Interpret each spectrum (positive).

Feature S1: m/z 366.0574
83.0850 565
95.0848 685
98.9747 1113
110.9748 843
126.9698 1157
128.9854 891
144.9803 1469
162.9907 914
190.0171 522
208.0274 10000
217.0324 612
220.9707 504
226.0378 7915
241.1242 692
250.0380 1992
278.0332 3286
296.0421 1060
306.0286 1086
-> Small ions: 95.0848 C7H11+, 83.0850 C6H11+. Elutes at 4.6 min.

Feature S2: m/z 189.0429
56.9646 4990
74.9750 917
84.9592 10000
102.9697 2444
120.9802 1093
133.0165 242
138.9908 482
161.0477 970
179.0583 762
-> Likely calcium adduct ion: CaC6H13O4+. Elutes at 4.6 min.

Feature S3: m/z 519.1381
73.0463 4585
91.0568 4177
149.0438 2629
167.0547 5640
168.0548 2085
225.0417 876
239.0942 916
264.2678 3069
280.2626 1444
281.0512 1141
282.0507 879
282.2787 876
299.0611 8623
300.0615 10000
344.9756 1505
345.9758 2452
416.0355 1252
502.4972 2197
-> Small ions: 168.0548 C10H6N3+, 149.0438 C5H9O5+. Elutes at 4.6 min.

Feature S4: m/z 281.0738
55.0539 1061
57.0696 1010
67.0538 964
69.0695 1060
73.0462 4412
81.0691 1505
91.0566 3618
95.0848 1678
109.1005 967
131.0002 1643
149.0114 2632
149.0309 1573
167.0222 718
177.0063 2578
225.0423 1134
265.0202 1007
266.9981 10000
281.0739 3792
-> Reads as siloxane background ion. Elutes at 4.6 min.

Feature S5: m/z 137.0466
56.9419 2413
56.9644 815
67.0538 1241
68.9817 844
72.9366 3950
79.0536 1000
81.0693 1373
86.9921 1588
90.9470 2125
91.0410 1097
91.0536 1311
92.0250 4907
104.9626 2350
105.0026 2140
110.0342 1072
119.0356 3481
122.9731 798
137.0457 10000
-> Neutral losses: H2O to 119.0356, CH3NO to 92.0250, CH2O2 to 91.0410. Small ions: 110.0342 C4H4N3O+, 91.0536 C7H7+, 79.0536 C6H7+, 67.0538 C5H7+. Commonly read as 91.0536 (benzyl or tropylium), though other structures fit. Elutes at 4.6 min.

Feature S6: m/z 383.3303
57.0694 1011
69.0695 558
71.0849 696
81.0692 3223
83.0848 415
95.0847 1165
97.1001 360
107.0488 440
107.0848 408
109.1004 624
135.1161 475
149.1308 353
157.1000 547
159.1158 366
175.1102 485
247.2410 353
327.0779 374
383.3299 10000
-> Tentatively 3,5-cholestadien-7-one, CC(C)CCCC(C)C1CCC2C3C(=O)C=C4C=CCCC4(C)C3CCC12C or a related isomer (C27H42O, [M+H]+). Elutes at 4.6 min.
Possible structures for C27H42O [M+H]+ (probability): 3,5-cholestadien-7-one, CC(C)CCCC(C)C1CCC2C3C(=O)C=C4C=CCCC4(C)C3CCC12C: 0.41; CC(C)CCCC(C)C1CCC2C3=CC=C4CC(=O)CCC4(C)C3CCC21C: 0.20; CC(C)CCCC(C)C1CCC2C3=CC(=O)C4CC=CCC4(C)C3CCC21C: 0.06; other: 0.33
Annotated peaks: 57.0694 C4H9+; 69.0695 C5H9+; 71.0849 C5H11+; 81.0692 C6H9+; 83.0848 C6H11+; 95.0847 C7H11+; 97.1001 C7H13+; 107.0488 C7H7O+; 107.0848 C8H11+; 109.1004 C8H13+; 135.1161 C10H15+; 149.1308 C11H17+; 157.1000 C12H13+; 159.1158 C12H15+; 175.1102 C12H15O+; 247.2410 C18H31+; 383.3299 C27H43O+ precursor

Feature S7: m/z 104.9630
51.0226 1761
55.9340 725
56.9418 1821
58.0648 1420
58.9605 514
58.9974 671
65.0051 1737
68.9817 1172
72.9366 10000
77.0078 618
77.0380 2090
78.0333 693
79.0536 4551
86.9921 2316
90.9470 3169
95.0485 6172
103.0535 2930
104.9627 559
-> Neutral losses: CH4O to 72.9366. Elutes at 4.6 min.

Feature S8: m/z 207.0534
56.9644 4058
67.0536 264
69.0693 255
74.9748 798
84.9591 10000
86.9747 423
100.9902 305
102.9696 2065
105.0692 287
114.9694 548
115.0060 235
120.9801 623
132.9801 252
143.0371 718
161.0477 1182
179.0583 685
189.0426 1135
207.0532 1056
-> Likely calcium adduct ion: CaC6H15O5+. Elutes at 4.6 min.

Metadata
Source: Homo sapiens
Mass spectrometer: Orbitrap Fusion Lumos
Preparation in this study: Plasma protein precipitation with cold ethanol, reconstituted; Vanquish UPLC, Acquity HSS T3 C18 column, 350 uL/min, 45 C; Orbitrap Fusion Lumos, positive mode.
Method: C18 HSS T3, positive mode
Extract: cold ethanol protein precipitation
Material: plasma (NIST SRM 1950)
Title: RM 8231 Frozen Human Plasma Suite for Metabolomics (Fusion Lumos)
